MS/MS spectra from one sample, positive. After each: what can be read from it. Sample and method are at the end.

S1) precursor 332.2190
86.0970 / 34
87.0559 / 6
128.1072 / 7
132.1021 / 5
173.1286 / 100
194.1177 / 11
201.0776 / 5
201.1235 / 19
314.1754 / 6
[M+H]+ of C15H29N3O5; a weak lead is Ser-Ile-Leu, CCC(C)C(NC(=O)C(N)CO)C(=O)NC(CC(C)C)C(=O)O or something close to it. Class: Carboxylic acids and derivatives. Estimated probability 0.51. Eluted at 206 s.
Assigned peaks: 86.0970 = C5H12N+; 87.0559 = C3H7N2O+; 128.1072 = C7H14NO+; 132.1021 = C6H14NO2+; 173.1286 = C8H17N2O2+; 201.1235 = C9H17N2O3+
Candidates for C15H29N3O5 [M+H]+, with the chance of each: Ser-Ile-Ile, CCC(C)C(NC(=O)C(NC(=O)C(N)CO)C(C)CC)C(=O)O, p=0.16; Ser-Ile-Leu, CCC(C)C(NC(=O)C(N)CO)C(=O)NC(CC(C)C)C(=O)O, p=0.10; Ser-Leu-Leu, CC(C)CC(NC(=O)C(CC(C)C)NC(=O)C(N)CO)C(=O)O, p=0.04; Ser-Leu-Ile, CCC(C)C(NC(=O)C(CC(C)C)NC(=O)C(N)CO)C(=O)O, p=0.04; none of these, p=0.66

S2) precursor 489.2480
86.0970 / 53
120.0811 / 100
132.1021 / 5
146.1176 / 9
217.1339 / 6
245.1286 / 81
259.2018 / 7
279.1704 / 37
Composition C28H33N4O4+; not identified further. This scan alone may not settle the call. Estimated probability 0.92. Eluted at 212 s.
Assigned peaks: 86.0970 = C5H12N+; 120.0811 = C8H10N+; 132.1021 = C6H14NO2+; 146.1176 = C7H16NO2+; 217.1339 = C13H17N2O+; 245.1286 = C14H17N2O2+; 279.1704 = C15H23N2O3+

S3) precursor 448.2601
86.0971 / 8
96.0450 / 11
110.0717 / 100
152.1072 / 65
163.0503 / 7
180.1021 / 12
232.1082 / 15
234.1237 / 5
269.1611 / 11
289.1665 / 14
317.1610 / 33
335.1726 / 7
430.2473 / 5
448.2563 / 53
Low-mass fragments fit 152.1072 C9H14NO+, 110.0717 C5H8N3+, 96.0450 C5H6NO+, 86.0971 C5H12N+. Often a marker: 110.0717 (histidine immonium); isomers are possible. Eluted at 217 s.

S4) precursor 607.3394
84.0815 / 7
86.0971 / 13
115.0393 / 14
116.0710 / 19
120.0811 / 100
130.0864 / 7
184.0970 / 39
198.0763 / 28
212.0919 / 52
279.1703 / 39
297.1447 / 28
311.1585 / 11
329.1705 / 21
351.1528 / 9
Low-mass fragments fit 130.0864 C6H12NO2+, 120.0811 C8H10N+, 116.0710 C5H10NO2+, 115.0393 C5H7O3+, 86.0971 C5H12N+, 84.0815 C5H10N+. Often a marker: 120.0811 (phenylalanine immonium); isomers are possible. Eluted at 215 s.

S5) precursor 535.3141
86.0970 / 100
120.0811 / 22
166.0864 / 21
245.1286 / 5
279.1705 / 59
Low-mass fragments fit 120.0811 C8H10N+, 86.0970 C5H12N+. Often a marker: 120.0811 (phenylalanine immonium), 86.0970 (leucine or isoleucine immonium); isomers are possible. Eluted at 210 s.

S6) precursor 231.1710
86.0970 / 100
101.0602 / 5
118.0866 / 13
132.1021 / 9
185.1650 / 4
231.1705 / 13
[M+H]+ of C11H22N2O3; a weak lead is H-Ile-Val-OH, CCC(C)C(N)C(=O)NC(C(=O)O)C(C)C or something close to it. Class: Carboxylic acids and derivatives. Estimated probability 0.56. Eluted at 220 s.
Assigned peaks: 86.0970 = C5H12N+; 101.0602 = C5H9O2+; 118.0866 = C5H12NO2+; 132.1021 = C6H14NO2+ (C5H9NO lost); 185.1650 = C10H21N2O+ (CH2O2 lost); 231.1705 = precursor
Candidates for C11H22N2O3 [M+H]+, with the chance of each: H-Ile-Val-OH, CCC(C)C(N)C(=O)NC(C(=O)O)C(C)C, p=0.13; Leucylvaline, CC(C)CC(N)C(=O)NC(C(=O)O)C(C)C, p=0.06; none of these, p=0.81

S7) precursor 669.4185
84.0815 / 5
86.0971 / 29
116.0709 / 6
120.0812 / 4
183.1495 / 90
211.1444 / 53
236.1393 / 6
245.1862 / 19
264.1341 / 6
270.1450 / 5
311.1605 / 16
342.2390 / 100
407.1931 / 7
Low-mass fragments fit 116.0709 C5H10NO2+, 86.0971 C5H12N+, 84.0815 C5H10N+. Often a marker: 86.0971 (leucine or isoleucine immonium); isomers are possible. Eluted at 206 s.

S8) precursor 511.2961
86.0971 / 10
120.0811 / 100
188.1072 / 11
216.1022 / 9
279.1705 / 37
Low-mass fragments fit 120.0811 C8H10N+, 86.0971 C5H12N+. Often a marker: 120.0811 (phenylalanine immonium); isomers are possible. Ranked ion formulas (unconfirmed): C33H39N2O3+ (92% of fragment height); C25H43N4O5S+ (100% of fragment height). Eluted at 213 s.

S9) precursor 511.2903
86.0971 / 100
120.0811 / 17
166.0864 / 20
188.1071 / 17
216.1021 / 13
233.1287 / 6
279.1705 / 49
Tentative composition C28H39N4O5+. Estimated probability 0.73. Eluted at 210 s.
Assigned peaks: 86.0971 = C5H12N+; 120.0811 = C8H10N+; 166.0864 = C9H12NO2+; 188.1071 = C12H14NO+; 216.1021 = C13H14NO2+; 233.1287 = C13H17N2O2+; 279.1705 = C15H23N2O3+

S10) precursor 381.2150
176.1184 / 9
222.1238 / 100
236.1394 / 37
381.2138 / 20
Ranked ion formulas (unconfirmed): C18H29N4O5+ (97% of fragment height). Eluted at 219 s.

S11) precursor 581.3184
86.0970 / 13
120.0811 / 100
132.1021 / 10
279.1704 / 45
Low-mass fragments fit 132.1021 C6H14NO2+, 120.0811 C8H10N+, 86.0970 C5H12N+. Often a marker: 120.0811 (phenylalanine immonium); isomers are possible. Ranked ion formulas (unconfirmed): C28H45N4O9+ (100% of fragment height). Eluted at 214 s.

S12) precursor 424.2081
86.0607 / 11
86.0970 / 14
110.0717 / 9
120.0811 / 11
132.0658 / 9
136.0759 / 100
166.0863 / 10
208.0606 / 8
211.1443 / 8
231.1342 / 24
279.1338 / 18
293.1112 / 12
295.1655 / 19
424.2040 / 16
Tentative composition C20H30N3O7+. This spectrum alone may not be enough to confirm it. Estimated probability 0.57. Eluted at 203 s.
Assigned peaks: 86.0607 = C4H8NO+; 86.0970 = C5H12N+; 110.0717 = C5H8N3+; 120.0811 = C8H10N+; 132.0658 = C5H10NO3+; 136.0759 = C8H10NO+; 166.0863 = C9H12NO2+; 208.0606 = C10H10NO4+; 211.1443 = C11H19N2O2+; 231.1342 = C10H19N2O4+; 279.1338 = C14H19N2O4+; 295.1655 = C15H23N2O4+; 424.2040 = precursor
Candidates for C20H29N3O7 [M+H]+, with the chance of each: Tyr-Leu-Glu, CC(C)CC(NC(=O)C(N)Cc1ccc(O)cc1)C(=O)NC(CCC(=O)O)C(=O)O, p=0.26; Tyr-Ile-Glu, CCC(C)C(NC(=O)C(N)Cc1ccc(O)cc1)C(=O)NC(CCC(=O)O)C(=O)O, p=0.03; none of these, p=0.71

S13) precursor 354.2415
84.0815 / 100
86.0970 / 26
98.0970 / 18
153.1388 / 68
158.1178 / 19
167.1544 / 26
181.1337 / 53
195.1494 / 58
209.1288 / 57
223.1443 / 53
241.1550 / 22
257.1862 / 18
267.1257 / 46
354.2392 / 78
Tentative composition C18H32N3O4+. Estimated probability 0.72. Eluted at 207 s.
Assigned peaks: 84.0815 = C5H10N+; 86.0970 = C5H12N+; 98.0970 = C6H12N+; 153.1388 = C9H17N2+; 158.1178 = C8H16NO2+; 167.1544 = C10H19N2+; 181.1337 = C10H17N2O+; 195.1494 = C11H19N2O+; 209.1288 = C11H17N2O2+; 223.1443 = C12H19N2O2+; 241.1550 = C12H21N2O3+; 257.1862 = C13H25N2O3+ (C5H7NO lost); 354.2392 = precursor

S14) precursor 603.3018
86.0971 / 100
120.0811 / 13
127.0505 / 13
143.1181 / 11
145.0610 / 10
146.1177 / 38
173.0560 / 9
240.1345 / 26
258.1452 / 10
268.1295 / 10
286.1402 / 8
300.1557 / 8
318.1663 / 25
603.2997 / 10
Low-mass fragments fit 173.0560 C6H9N2O4+, 146.1177 C7H16NO2+, 145.0610 C5H9N2O3+, 143.1181 C7H15N2O+, 127.0505 C5H7N2O2+, 120.0811 C8H10N+, 86.0971 C5H12N+. Often a marker: 86.0971 (leucine or isoleucine immonium); isomers are possible. Ranked ion formulas (unconfirmed): C30H43N4O9+ (97% of fragment height). Eluted at 226 s.

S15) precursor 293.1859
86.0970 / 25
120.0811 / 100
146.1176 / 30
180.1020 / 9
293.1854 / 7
[M+H]+ of C16H24N2O3; a weak lead is COC(=O)C(CC(C)C)NC(=O)C(N)Cc1ccccc1 or something close to it. Class: Carboxylic acids and derivatives. Estimated probability 0.52. Eluted at 211 s.
Assigned peaks: 86.0970 = C5H12N+; 120.0811 = C8H10N+; 146.1176 = C7H16NO2+; 180.1020 = C10H14NO2+; 293.1854 = precursor
Candidates for C16H24N2O3 [M+H]+, with the chance of each: COC(=O)C(CC(C)C)NC(=O)C(N)Cc1ccccc1, p=0.38; COC(=O)C(Cc1ccccc1)NC(=O)C(N)CC(C)C, p=0.07; CCC(C)C(NC(=O)C(N)Cc1ccccc1)C(=O)OC (in silico), p=0.03; none of these, p=0.52

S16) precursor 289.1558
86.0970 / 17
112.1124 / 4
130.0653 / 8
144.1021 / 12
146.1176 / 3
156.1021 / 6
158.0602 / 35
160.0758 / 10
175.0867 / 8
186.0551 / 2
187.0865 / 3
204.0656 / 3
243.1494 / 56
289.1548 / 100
Likely formula C16H20N2O3 ([M+H]+, ion C16H21N2O3+). Class: Carboxylic acids and derivatives. Estimated probability 0.81. Eluted at 215 s.
Assigned peaks: 86.0970 = C5H12N+; 112.1124 = C7H14N+; 130.0653 = C9H8N+; 144.1021 = C7H14NO2+; 146.1176 = C7H16NO2+; 156.1021 = C8H14NO2+; 158.0602 = C10H8NO+; 160.0758 = C10H10NO+; 175.0867 = C10H11N2O+; 186.0551 = C11H8NO2+; 187.0865 = C11H11N2O+; 204.0656 = C11H10NO3+ (C5H11N lost); 243.1494 = C15H19N2O+ (CH2O2 lost); 289.1548 = precursor

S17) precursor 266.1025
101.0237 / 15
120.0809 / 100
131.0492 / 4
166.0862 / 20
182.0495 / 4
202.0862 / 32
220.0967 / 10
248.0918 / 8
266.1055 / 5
[M+H]+ of C13H15NO5, probably N-succinyl-phenylalanine, O=C(O)CCC(=O)NC(Cc1ccccc1)C(=O)O. Class: Carboxylic acids and derivatives. Estimated probability 0.74. Eluted at 214 s.
Assigned peaks: 101.0237 = C4H5O3+ (piece *C(=O)CCC(=O)O); 120.0809 = C8H10N+ phenylalanine immonium; 131.0492 = C9H7O+; 166.0862 = C9H12NO2+ (piece *NC(Cc1ccccc1)C(=O)O); 202.0862 = C12H12NO2+ (CH2O2 + H2O lost); 220.0967 = C12H14NO3+ (CH2O2 lost); 248.0918 = C13H14NO4+ (H2O lost); 266.1055 = precursor
Candidates for C13H15NO5 [M+H]+, with the chance of each: N-succinyl-phenylalanine, O=C(O)CCC(=O)NC(Cc1ccccc1)C(=O)O, p=0.74; none of these, p=0.26

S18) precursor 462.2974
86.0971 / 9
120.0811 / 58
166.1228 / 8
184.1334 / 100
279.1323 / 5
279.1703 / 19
Low-mass fragments fit 166.1228 C10H16NO+, 120.0811 C8H10N+, 86.0971 C5H12N+. Often a marker: 120.0811 (phenylalanine immonium); isomers are possible. Ranked ion formulas (unconfirmed): C25H40N3O5+ (92% of fragment height). Eluted at 216 s.

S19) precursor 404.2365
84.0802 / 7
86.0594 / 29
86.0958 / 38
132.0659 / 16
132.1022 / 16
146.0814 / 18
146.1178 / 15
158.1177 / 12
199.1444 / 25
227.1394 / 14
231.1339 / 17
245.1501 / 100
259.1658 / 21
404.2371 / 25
Low-mass fragments fit 158.1177 C8H16NO2+, 146.1178 C7H16NO2+, 146.0814 C6H12NO3+, 132.1022 C6H14NO2+, 132.0659 C5H10NO3+. Eluted at 212 s.

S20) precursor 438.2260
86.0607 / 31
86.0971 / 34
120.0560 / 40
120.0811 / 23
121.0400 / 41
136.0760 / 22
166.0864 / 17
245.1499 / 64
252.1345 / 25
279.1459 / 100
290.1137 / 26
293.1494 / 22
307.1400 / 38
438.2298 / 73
Low-mass fragments fit 136.0760 C8H10NO+, 120.0811 C8H10N+, 120.0560 C6H6N3+, 86.0971 C5H12N+, 86.0607 C4H8NO+. Often a marker: 136.0760 (tyrosine immonium), 120.0811 (phenylalanine immonium), 86.0971 (leucine or isoleucine immonium); isomers are possible. Eluted at 223 s.

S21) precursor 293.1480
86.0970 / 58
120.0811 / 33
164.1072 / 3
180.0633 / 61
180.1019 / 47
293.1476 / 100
Likely formula C13H22N2O4 ([M+Na]+, ion C13H22N2NaO4+). This ion alone may not settle the call. Estimated probability 0.85. Eluted at 219 s.
Assigned peaks: 86.0970 = C5H12N+; 120.0811 = C8H10N+; 164.1072 = C10H14NO+; 180.0633 = C7H11NNaO3+; 180.1019 = C10H14NO2+; 293.1476 = precursor

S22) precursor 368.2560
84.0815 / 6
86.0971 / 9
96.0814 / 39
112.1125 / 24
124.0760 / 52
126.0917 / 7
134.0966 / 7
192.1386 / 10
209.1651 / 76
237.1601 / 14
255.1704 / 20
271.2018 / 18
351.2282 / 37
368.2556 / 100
Tentative composition C19H34N3O4+. Estimated probability 0.80. Eluted at 223 s.
Assigned peaks: 84.0815 = C5H10N+; 86.0971 = C5H12N+; 96.0814 = C6H10N+; 112.1125 = C7H14N+; 124.0760 = C7H10NO+; 126.0917 = C7H12NO+; 134.0966 = C9H12N+; 192.1386 = C12H18NO+; 209.1651 = C12H21N2O+; 237.1601 = C13H21N2O2+; 255.1704 = C13H23N2O3+; 271.2018 = C14H27N2O3+ (C5H7NO lost); 351.2282 = C19H31N2O4+ (NH3 lost); 368.2556 = precursor

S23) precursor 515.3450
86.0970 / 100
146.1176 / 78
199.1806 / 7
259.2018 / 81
Low-mass fragments fit 146.1176 C7H16NO2+, 86.0970 C5H12N+. Often a marker: 86.0970 (leucine or isoleucine immonium); isomers are possible. Eluted at 213 s.

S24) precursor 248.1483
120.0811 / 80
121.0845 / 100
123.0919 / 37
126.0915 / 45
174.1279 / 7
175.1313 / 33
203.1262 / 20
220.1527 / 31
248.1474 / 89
Neutral losses: CO to 220.1527, CH3NO to 203.1262. Low-mass fragments fit 174.1279 C12H16N+, 126.0915 C7H12NO+, 123.0919 C7H11N2+, 120.0811 C8H10N+. Often a marker: 120.0811 (phenylalanine immonium); isomers are possible. Eluted at 220 s.

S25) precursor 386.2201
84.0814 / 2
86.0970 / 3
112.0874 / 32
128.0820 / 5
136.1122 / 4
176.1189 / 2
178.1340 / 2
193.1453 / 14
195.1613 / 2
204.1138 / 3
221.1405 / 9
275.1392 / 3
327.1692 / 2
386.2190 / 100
Likely formula C20H27N5O3 ([M+H]+, ion C20H28N5O3+). Estimated probability 0.75. Eluted at 217 s.
Assigned peaks: 84.0814 = C5H10N+; 86.0970 = C5H12N+; 112.0874 = C5H10N3+; 128.0820 = C5H10N3O+; 136.1122 = C9H14N+; 176.1189 = C10H14N3+; 178.1340 = C10H16N3+; 193.1453 = C10H17N4+; 195.1613 = C10H19N4+; 204.1138 = C11H14N3O+; 275.1392 = C15H19N2O3+; 386.2190 = precursor

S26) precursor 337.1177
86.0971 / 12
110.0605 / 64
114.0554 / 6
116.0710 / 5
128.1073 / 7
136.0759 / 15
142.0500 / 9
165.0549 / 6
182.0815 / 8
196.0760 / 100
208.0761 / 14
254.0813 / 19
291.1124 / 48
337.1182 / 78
Likely formula C19H16N2O4 ([M+H]+, ion C19H17N2O4+). Estimated probability 0.75. Eluted at 228 s.
Assigned peaks: 110.0605 = C6H8NO+; 114.0554 = C5H8NO2+; 116.0710 = C5H10NO2+; 136.0759 = C8H10NO+; 142.0500 = C6H8NO3+; 165.0549 = C9H9O3+; 182.0815 = C9H12NO3+; 196.0760 = C13H10NO+; 208.0761 = C14H10NO+; 254.0813 = C15H12NO3+ (C4H5NO lost); 291.1124 = C18H15N2O2+ (CH2O2 lost); 337.1182 = precursor

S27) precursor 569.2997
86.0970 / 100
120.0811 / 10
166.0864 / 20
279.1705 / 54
Low-mass fragments fit 120.0811 C8H10N+, 86.0970 C5H12N+. Often a marker: 86.0970 (leucine or isoleucine immonium); isomers are possible. Eluted at 209 s.

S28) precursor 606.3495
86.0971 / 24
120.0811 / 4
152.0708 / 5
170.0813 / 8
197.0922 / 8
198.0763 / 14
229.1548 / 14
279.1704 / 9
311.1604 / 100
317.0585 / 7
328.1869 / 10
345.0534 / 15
Low-mass fragments fit 170.0813 C8H12NO3+, 86.0971 C5H12N+. Often a marker: 86.0971 (leucine or isoleucine immonium); isomers are possible. Eluted at 210 s.

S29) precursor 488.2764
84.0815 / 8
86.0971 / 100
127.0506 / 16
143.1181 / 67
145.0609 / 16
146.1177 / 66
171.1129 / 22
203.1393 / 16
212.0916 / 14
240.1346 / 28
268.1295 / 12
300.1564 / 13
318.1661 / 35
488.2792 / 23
Ranked ion formulas (unconfirmed): C26H38N3O6+ (94% of fragment height). If right, neutral C26H37N3O6, [M+H]+. Assuming C26H38N3O6+: fragment formulas: 318.1661 C13H24N3O6+, 300.1564 C13H22N3O5+, 268.1295 C12H18N3O4+, 240.1346 C11H18N3O3+, 212.0916 C10H14NO4+, 203.1393 C9H19N2O3+, 171.1129 C8H15N2O2+, 146.1177 C7H16NO2+, 145.0609 C5H9N2O3+, 143.1181 C7H15N2O+, 127.0506 C5H7N2O2+, 86.0971 C5H12N+, 84.0815 C5H10N+. Eluted at 205 s.

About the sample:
Organism or sample type: Alteromonas
MS platform: Q Exactive
Extract: PPL SPE, acidified to pH 2
Genotype: wild type
Medium: iron-supplemented medium
Method: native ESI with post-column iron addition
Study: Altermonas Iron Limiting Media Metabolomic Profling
